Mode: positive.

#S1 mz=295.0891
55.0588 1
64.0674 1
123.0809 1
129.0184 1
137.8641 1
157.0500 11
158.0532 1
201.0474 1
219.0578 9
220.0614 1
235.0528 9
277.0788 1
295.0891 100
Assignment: The ion is C18H16O2P+. Eluted at 8.5 min.

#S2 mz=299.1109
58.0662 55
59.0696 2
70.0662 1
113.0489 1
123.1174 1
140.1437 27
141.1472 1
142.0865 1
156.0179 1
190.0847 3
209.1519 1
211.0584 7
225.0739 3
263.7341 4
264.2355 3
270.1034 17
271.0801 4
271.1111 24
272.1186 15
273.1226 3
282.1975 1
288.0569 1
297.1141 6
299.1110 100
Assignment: The ion is C12H20NaO7+. This scan alone may not settle the call. Some main peaks are unassigned, so the spectrum may be mixed. Eluted at 8.4 min.

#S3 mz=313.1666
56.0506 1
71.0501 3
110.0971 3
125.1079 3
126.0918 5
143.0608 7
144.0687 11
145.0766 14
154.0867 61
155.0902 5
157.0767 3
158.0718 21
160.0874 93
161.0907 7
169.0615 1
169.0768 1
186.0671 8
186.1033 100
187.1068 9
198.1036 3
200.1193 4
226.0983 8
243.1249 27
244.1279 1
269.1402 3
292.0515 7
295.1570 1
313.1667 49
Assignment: Tentative formulas, best first: C17H21N4O2+ 0.87. Top candidate: [M+H]+ of C17H20N4O2. Assuming C17H21N4O2+: assigned ions: 243.1249 C13H15N4O+, 226.0983 C13H12N3O+, 200.1193 C12H14N3+, 186.1033 C11H12N3+, 186.0671 C10H8N3O+, 160.0874 C9H10N3+, 158.0718 C9H8N3+, 154.0867 C8H12NO2+, 145.0766 C9H9N2+, 143.0608 C9H7N2+, 126.0918 C7H12NO+. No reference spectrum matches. Eluted at 8.1 min.

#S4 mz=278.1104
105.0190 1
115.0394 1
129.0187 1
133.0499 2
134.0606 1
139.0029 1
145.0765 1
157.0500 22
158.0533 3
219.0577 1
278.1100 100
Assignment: Small ions: 157.0500 C7H9O4+, 133.0499 C5H9O4+, 129.0187 C5H5O4+. No confident formula. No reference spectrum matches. Eluted at 8.1 min.

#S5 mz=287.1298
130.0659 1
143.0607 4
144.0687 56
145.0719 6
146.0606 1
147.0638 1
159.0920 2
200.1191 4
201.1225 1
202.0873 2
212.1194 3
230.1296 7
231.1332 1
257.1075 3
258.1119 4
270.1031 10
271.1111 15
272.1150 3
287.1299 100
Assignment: Ion formula probably C18H15N4+. Confidence 0.64. Eluted at 8.6 min.
Peak assignments: m/z 143.0607 C9H7N2+ | m/z 144.0687 C9H8N2+• | m/z 270.1031 C18H12N3+ (NH3 lost) | m/z 271.1111 C18H13N3+• | m/z 287.1299 C18H15N4+ precursor

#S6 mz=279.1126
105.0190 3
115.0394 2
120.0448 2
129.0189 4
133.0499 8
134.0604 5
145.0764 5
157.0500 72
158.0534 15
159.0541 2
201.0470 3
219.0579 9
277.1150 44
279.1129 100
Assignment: Small ions: 157.0500 C7H9O4+, 145.0764 C9H9N2+, 133.0499 C5H9O4+, 129.0189 C5H5O4+. No confident formula. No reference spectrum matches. Eluted at 8.1 min.

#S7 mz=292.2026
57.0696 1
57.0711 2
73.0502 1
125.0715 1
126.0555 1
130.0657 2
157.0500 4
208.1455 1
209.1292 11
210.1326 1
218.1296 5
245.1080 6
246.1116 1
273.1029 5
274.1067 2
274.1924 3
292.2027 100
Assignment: Likely formula C16H25N3O2 ([M+H]+, ion C16H26N3O2+). Confidence 0.87. Eluted at 8.5 min.
Chance of each structure for C16H25N3O2 [M+H]+: Cc1cnc(NC(=O)C(C)(C)C)cc1NC(=O)C(C)(C)C (in silico), p=0.15 | Cc1cc(NC(=O)C(C)(C)C)ncc1NC(=O)C(C)(C)C, p=0.08 | not listed, p=0.77
Peak assignments: m/z 57.0696 C4H9+ | m/z 57.0711 C4H9+ | m/z 125.0715 C6H9N2O+ | m/z 126.0555 C6H8NO2+ | m/z 130.0657 C9H8N+ | m/z 208.1455 C11H18N3O+ (C5H8O lost) | m/z 209.1292 C11H17N2O2+ (C5H9N lost) | m/z 218.1296 C12H16N3O+ (C4H10O lost) | m/z 274.1924 C16H24N3O+ (H2O lost) | m/z 292.2027 C16H26N3O2+ precursor

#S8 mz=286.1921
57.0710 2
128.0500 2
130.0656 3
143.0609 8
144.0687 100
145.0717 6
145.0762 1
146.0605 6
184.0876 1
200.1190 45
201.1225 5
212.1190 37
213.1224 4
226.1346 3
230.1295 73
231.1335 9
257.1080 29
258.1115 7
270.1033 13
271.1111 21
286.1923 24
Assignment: Neutral losses: C4H8 to 230.1295. Small ions: 143.0609 C9H7N2+. Tentative formulas, best first: C17H24N3O+ 0.32. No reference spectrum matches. Eluted at 8.6 min.

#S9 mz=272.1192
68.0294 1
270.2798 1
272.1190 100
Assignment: Ion formula probably C18H14N3+. This scan alone may not settle the call. Eluted at 8.7 min.

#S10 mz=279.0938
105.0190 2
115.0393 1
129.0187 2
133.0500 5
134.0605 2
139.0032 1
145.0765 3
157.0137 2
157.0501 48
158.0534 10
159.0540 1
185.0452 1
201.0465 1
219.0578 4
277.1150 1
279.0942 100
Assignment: Ion formula probably C18H16OP+. Eluted at 8.2 min.

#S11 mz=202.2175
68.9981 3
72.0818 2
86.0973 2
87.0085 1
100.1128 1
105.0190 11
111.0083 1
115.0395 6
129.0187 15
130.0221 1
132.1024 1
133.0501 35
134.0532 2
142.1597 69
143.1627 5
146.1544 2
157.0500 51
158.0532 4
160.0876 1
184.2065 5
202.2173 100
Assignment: Likely formula C12H27NO ([M+H]+, ion C12H28NO+). Eluted at 8.1 min.

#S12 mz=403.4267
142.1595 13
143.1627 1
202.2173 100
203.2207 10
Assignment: Ion formula probably C24H55N2O2+. This ion alone may not settle the call. Confidence 0.54. Eluted at 8.2 min.
Peak assignments: m/z 142.1595 C9H20N+ | m/z 202.2173 C12H28NO+

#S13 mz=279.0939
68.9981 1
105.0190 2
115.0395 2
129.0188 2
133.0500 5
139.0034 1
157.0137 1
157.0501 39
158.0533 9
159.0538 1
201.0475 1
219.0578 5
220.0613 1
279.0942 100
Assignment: Ion formula probably C18H16OP+. Eluted at 8.8 min.

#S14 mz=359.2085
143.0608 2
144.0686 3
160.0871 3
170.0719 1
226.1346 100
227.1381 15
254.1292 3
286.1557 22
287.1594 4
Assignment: Tentative formulas, best first: C19H27N4O3+ 0.12. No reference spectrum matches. Eluted at 8.1 min.

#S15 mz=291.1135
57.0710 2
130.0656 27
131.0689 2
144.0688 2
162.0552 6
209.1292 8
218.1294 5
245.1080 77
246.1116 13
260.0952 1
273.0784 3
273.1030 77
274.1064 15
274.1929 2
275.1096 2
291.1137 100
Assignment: Likely formula C18H14N2O2 ([M+H]+, ion C18H15N2O2+). Confidence 0.87. Eluted at 8.4 min.
Peak assignments: m/z 130.0656 C9H8N+ | m/z 162.0552 C9H8NO2+ | m/z 245.1080 C17H13N2+ (CH2O2 lost) | m/z 273.1030 C18H13N2O+ (H2O lost) | m/z 291.1137 C18H15N2O2+ precursor

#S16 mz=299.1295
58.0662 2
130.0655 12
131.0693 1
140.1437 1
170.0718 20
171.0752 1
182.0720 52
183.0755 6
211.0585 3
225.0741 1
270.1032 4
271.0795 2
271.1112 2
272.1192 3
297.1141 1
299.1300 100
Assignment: Ion formula probably C19H15N4+. Confidence 0.58. Eluted at 8.6 min.
Peak assignments: m/z 130.0655 C9H8N+ | m/z 170.0718 C10H8N3+ | m/z 182.0720 C11H8N3+ | m/z 270.1032 C18H12N3+ (CH3N lost) | m/z 272.1192 C18H14N3+ (HCN lost) | m/z 299.1300 C19H15N4+ precursor

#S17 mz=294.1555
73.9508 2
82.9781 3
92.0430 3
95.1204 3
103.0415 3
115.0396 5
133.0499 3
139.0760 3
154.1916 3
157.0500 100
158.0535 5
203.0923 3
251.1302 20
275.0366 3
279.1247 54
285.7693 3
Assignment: Likely Triethyl citrate, CCOC(=O)CC(O)(CC(=O)OCC)C(=O)OCC (C12H20O7, [M+NH4]+). Likely class: Carboxylic acids and derivatives. Confidence 0.79. Eluted at 8.3 min.
Chance of each structure for C12H20O7 [M+NH4]+: Triethyl citrate, CCOC(=O)CC(O)(CC(=O)OCC)C(=O)OCC, p=0.79 | not listed, p=0.21
Peak assignments: m/z 115.0396 C5H7O3+ | m/z 157.0500 C7H9O4+

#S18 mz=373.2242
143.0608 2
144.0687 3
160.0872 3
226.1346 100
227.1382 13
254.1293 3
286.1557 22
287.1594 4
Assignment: Tentative formulas, best first: C20H29N4O3+ 0.12. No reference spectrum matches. Eluted at 8.4 min.

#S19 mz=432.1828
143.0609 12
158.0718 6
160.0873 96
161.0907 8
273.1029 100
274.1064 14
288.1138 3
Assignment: Small ions: 160.0873 C9H10N3+, 158.0718 C9H8N3+, 143.0609 C9H7N2+. Tentative formulas, best first: C19H26N7O3S+ 0.14. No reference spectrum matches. Eluted at 8.4 min.

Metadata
Source: Homo sapiens
Acquired on: Q Exactive
Study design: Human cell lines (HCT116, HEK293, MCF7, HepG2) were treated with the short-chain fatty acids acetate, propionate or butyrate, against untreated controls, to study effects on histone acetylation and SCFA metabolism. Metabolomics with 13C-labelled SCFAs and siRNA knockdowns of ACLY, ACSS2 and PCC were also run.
Material: cultured cells
Project: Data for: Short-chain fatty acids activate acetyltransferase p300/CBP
